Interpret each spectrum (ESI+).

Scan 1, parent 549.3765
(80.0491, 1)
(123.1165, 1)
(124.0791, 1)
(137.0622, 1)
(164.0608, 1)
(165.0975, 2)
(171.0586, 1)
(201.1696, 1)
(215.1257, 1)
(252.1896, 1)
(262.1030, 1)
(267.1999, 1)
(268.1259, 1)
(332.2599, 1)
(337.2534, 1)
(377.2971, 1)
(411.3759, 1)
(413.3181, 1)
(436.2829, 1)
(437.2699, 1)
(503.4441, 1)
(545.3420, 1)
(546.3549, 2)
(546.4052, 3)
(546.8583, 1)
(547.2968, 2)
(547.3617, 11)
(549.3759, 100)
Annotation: Tentative composition C32H53O7+. This scan alone may not settle the call. It comes off at 5.3 min.

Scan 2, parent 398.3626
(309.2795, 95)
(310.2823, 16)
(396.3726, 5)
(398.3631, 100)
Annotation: [M]+ of C24H48NO3; a weak lead is CCCCCCCCC=CCCCCCCCC(=O)OCC[N+](C)(C)CCO or something close to it. Likely class: Fatty Acyls. Estimated probability 0.58. It comes off at 5.3 min.
Peak assignments: 309.2795 C20H37O2+ loss of C4H11NO | 398.3631 precursor
Chance of each structure for C24H48NO3 [M]+: CCCCCCCCC=CCCCCCCCC(=O)OCC[N+](C)(C)CCO, p=0.58 | none of these, p=0.42

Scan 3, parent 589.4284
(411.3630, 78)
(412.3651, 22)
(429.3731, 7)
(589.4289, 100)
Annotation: Tentative composition C30H62NaO9+. Another ion of the same compound would help confirm this. It comes off at 5.3 min.

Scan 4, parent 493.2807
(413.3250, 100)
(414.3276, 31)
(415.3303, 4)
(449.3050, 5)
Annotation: C22H46NaO8S+; most likely C22H46O8S as [M+Na]+. No structure assigned. Likely class: Organic sulfuric acids and derivatives. This scan alone may not settle the call. Estimated probability 0.78. It comes off at 5.3 min.
Peak assignments: 413.3250 C22H46NaO5+ loss of SO3
Chance of each structure for C22H46O8S [M+Na]+: CCCCCCCCCCCCCCOCCOCCOCCOCCOS(=O)(=O)O, p=0.36 | none of these, p=0.64

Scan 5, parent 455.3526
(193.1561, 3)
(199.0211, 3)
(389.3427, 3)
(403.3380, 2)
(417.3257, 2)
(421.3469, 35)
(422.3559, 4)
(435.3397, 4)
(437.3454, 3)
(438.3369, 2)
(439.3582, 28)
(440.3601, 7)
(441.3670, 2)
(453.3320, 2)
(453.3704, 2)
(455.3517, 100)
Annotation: Tentative composition C30H47O3+. This scan alone may not settle the call. It comes off at 5.3 min.

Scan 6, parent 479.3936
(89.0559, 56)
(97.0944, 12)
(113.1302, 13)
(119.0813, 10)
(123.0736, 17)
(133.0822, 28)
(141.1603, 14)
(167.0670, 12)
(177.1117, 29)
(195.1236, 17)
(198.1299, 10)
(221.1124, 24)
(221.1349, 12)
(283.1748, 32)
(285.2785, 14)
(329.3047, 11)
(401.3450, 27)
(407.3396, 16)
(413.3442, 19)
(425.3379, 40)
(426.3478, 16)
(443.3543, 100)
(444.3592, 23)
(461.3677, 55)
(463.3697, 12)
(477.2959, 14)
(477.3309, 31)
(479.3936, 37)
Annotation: Tentative composition C26H55O7+. Much of the strong signal is not assigned to this ion. It comes off at 5.3 min.

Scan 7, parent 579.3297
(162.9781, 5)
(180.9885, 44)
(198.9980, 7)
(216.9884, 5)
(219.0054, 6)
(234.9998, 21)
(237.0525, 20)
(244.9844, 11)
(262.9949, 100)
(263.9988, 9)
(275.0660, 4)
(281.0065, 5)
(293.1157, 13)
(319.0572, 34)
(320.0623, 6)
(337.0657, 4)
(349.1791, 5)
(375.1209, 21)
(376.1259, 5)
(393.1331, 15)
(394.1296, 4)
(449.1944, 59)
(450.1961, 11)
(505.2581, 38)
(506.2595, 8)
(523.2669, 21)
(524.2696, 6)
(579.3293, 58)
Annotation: Tentative composition C28H52O10P+. Estimated probability 0.67. It comes off at 5.3 min.
Peak assignments: 162.9781 C4H4O5P+ | 180.9885 C4H6O6P+ | 198.9980 C4H8O7P+ | 216.9884 C7H6O6P+ | 244.9844 C8H6O7P+ | 275.0660 C11H16O6P+ | 337.0657 C12H18O9P+ | 349.1791 C16H30O6P+ | 393.1331 C16H26O9P+ | 449.1944 C20H34O9P+ | 505.2581 C24H42O9P+ loss of C4H10O | 523.2669 C24H44O10P+ loss of C4H8 | 579.3293 precursor

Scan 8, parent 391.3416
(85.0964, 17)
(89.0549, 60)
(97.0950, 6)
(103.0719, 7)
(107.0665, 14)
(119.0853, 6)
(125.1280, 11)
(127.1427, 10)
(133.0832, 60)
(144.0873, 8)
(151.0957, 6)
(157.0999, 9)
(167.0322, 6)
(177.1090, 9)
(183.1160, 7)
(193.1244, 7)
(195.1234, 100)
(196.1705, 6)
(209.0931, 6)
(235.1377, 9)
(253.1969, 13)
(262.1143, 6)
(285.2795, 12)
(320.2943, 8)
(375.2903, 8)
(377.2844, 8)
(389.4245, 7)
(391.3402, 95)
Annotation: Tentative composition C22H47O5+. It comes off at 5.3 min.

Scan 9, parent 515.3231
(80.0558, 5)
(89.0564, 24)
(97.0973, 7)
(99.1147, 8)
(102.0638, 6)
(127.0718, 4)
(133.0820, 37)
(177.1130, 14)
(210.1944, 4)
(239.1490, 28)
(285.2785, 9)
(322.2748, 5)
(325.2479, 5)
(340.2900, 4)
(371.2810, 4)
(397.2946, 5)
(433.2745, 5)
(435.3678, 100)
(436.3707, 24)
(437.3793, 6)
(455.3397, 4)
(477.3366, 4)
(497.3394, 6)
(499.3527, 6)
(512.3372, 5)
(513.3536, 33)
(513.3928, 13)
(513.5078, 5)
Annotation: Mass differences fit SO3 to 435.3678. Fragments with one fitting formula: 99.1147 C7H15+. It comes off at 5.4 min.

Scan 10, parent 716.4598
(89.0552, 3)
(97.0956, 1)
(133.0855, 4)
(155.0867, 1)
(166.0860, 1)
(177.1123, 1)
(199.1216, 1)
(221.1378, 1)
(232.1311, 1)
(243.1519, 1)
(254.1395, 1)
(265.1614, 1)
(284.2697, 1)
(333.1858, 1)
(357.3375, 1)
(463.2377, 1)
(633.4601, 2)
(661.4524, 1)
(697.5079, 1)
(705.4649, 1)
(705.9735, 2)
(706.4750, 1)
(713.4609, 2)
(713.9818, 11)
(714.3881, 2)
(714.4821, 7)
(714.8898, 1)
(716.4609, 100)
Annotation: Tentative composition C34H70NO12S+. This scan alone may not settle the call. It comes off at 5.4 min.

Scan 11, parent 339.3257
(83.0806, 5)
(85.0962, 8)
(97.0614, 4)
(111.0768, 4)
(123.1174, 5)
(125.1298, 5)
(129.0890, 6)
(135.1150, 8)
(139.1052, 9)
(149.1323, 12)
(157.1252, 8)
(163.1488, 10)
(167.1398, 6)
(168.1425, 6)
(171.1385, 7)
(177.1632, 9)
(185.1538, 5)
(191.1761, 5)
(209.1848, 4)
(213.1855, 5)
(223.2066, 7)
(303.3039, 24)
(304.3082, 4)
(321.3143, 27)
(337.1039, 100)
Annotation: Tentative composition C22H43O2+. Much of the strong signal is not assigned to this ion. It comes off at 5.4 min.

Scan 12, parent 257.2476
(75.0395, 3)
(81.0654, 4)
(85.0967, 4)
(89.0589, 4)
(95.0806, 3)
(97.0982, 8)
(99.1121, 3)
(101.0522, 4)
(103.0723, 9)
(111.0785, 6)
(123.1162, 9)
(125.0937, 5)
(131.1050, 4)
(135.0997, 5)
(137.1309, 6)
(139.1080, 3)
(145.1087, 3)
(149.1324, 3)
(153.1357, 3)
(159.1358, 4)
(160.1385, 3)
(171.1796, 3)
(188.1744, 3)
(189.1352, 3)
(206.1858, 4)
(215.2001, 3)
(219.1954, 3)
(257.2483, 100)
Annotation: The ion is C16H33O2+. It comes off at 5.4 min.

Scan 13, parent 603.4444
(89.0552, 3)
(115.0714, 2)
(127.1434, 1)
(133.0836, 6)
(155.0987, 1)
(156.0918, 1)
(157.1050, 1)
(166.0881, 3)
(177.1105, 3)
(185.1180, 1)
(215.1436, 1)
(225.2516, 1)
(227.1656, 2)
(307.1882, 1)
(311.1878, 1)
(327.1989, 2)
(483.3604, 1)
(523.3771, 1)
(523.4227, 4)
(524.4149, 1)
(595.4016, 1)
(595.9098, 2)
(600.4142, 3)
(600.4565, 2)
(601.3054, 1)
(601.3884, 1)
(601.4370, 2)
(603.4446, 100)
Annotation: The ion is C31H64NaO9+. Another ion of the same compound would help confirm this. It comes off at 5.5 min.

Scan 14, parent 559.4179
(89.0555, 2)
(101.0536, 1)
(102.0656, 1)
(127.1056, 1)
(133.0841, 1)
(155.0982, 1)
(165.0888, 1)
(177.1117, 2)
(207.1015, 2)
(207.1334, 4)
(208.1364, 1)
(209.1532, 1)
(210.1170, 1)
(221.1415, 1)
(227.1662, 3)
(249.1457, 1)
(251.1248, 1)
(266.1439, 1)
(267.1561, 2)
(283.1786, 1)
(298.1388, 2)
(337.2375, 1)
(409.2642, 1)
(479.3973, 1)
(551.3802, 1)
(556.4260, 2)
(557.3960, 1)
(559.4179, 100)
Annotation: The ion is C29H60NaO8+. Another ion of the same compound would help confirm this. It comes off at 5.5 min.

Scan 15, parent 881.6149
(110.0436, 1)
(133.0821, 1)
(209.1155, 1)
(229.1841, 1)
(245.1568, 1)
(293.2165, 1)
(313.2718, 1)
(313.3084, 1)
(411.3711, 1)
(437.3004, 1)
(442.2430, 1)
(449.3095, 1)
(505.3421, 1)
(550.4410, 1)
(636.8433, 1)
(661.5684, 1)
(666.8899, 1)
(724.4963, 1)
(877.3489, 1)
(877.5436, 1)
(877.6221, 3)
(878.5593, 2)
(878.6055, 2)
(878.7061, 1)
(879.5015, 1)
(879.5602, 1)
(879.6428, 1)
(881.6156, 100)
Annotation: Tentative composition C44H90NaO15+. Another ion of the same compound would help confirm this. It comes off at 5.6 min.

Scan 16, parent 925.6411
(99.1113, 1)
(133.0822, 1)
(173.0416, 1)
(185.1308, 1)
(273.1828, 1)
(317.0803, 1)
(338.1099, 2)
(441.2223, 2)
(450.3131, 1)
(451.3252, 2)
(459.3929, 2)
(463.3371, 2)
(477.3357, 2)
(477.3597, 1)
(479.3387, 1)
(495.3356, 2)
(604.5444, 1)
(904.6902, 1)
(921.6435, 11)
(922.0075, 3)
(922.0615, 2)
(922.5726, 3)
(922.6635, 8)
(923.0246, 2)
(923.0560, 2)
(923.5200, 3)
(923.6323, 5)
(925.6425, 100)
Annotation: Tentative composition C46H94NaO16+. Another ion of the same compound would help confirm this. It comes off at 5.6 min.

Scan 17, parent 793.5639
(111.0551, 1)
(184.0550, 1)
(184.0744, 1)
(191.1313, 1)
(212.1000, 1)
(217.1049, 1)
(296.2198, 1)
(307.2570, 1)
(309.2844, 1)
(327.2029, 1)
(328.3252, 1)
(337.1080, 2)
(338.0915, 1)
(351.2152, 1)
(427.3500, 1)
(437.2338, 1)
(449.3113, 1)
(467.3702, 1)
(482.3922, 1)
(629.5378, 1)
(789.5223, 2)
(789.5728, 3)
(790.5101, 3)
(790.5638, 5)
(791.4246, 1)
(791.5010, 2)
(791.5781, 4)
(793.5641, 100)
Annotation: The ion is C40H82NaO13+. Another ion of the same compound would help confirm this. It comes off at 5.6 min.

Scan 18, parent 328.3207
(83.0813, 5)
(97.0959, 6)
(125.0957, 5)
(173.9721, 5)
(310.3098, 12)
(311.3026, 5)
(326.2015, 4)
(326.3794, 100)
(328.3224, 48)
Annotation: Tentative composition C20H42NO2+. It comes off at 5.6 min.

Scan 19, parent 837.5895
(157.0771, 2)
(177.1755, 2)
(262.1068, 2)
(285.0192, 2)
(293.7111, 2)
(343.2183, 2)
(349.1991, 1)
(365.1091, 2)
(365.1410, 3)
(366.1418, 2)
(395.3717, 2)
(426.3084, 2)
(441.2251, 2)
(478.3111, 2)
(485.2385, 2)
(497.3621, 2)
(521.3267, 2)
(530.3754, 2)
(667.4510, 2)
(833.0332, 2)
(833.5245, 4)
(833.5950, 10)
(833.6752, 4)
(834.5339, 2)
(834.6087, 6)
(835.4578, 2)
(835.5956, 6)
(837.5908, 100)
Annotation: Tentative composition C42H86NaO14+. Another ion of the same compound would help confirm this. It comes off at 5.6 min.

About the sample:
Sample origin: Homo sapiens
Acquired on: maXis
Clinical group: healthy
Material: skin
Project: DrugMetabolism
Tags: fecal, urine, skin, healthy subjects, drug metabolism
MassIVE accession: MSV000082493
